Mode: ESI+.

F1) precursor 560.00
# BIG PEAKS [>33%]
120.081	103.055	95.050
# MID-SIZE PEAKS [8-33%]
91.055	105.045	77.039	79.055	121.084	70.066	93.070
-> Likely inorganic or metal-containing ion. A better scan would help confirm this. (p = 0.78). Eluted at 230 s.

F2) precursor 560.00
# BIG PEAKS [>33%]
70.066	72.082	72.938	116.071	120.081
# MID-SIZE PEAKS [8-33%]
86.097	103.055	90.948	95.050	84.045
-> Likely inorganic or metal-containing ion. A better scan would help confirm this. (p = 0.78). Eluted at 228 s.

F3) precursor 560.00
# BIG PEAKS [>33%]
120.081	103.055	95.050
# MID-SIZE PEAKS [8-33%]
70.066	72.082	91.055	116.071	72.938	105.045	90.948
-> Likely inorganic or metal-containing ion. A better scan would help confirm this. (p = 0.78). Eluted at 229 s.

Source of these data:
Acquired on: Q Exactive
Study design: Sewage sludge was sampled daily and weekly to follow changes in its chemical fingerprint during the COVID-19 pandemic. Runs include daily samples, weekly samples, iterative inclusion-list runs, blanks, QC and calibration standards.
Material: sewage sludge
Study: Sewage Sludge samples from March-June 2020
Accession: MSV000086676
